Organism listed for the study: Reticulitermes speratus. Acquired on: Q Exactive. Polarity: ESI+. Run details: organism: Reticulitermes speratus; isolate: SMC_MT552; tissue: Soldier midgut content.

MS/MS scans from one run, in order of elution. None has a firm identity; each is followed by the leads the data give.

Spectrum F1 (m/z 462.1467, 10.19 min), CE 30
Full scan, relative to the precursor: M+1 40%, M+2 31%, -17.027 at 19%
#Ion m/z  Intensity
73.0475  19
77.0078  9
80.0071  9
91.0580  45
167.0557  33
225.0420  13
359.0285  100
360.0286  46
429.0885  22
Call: Reads as siloxane background ion.

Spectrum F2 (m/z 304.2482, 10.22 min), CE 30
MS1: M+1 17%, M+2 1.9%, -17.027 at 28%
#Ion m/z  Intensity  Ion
55.0551  1
69.0707  28  C5H9+
70.0741  1
71.0499  2
83.0863  1
111.1174  100  C8H15+
112.1207  9
199.1696  7  C12H23O2+
Call: Likely 2,2,4-Trimethyl-1,3-pentadienol diisobutyrate, CC(C)C(=O)OCC(C)(C)C(OC(=O)C(C)C)C(C)C (C16H30O4, [M+NH4]+).
Possible structures for C16H30O4 [M+NH4]+ (probability): 2,2,4-Trimethyl-1,3-pentadienol diisobutyrate, CC(C)C(=O)OCC(C)(C)C(OC(=O)C(C)C)C(C)C, p=87%; (3-butanoyloxy-2,2,4-trimethylpentyl) butanoate, CCCC(=O)OCC(C)(C)C(OC(=O)CCC)C(C)C, p=4%; something else, p=9%

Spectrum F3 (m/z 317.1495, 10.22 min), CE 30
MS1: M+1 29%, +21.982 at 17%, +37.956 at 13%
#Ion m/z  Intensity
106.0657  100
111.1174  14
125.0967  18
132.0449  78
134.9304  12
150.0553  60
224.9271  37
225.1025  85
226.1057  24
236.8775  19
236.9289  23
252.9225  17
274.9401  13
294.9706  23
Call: Formula candidates: C17H21N2O4+ (score 0.92, explains 47%). Top candidate: [M+H]+ of C17H20N2O4. Under C17H21N2O4+: fragment formulas: 225.1025 C14H13N2O+, 150.0553 C8H8NO2+, 132.0449 C8H6NO+, 125.0967 C8H13O+, 111.1174 C8H15+, 106.0657 C7H8N+. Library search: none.

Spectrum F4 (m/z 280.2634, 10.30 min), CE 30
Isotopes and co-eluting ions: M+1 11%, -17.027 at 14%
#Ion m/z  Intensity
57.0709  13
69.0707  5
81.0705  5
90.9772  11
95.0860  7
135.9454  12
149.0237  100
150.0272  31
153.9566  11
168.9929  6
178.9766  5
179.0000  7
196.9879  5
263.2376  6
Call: Ion formula C18H34NO+; adduct and structure open. Another ion of the same compound would help confirm this. Much of the strong signal is not assigned to this ion.

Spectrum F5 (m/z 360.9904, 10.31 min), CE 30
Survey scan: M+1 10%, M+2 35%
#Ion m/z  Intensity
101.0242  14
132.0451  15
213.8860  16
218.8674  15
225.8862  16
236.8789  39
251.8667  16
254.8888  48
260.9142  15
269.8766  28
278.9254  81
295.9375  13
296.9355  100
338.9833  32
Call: Reads as inorganic or metal-containing ion.

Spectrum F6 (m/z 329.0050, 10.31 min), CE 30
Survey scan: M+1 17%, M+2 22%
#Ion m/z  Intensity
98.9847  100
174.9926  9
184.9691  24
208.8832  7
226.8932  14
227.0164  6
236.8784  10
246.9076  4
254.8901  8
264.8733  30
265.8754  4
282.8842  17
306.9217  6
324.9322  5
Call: Reads as inorganic or metal-containing ion.

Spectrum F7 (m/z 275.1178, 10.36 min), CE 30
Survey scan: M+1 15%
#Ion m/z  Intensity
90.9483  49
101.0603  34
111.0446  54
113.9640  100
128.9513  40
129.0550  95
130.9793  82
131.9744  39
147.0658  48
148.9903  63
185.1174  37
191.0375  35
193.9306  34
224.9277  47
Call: Reads as iron adduct ion (FeC11H25NO3+).

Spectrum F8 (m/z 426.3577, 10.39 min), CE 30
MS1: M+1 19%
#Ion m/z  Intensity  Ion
57.0708  29  C4H9+
67.0551  30  C5H7+
69.0707  31  C5H9+
71.0863  26  C5H11+
83.0863  43  C6H11+
90.9772  100
97.1018  28  C7H13+
121.1018  25  C9H13+
297.6915  26
340.0336  29
Call: Tentative composition C25H48NO4+.
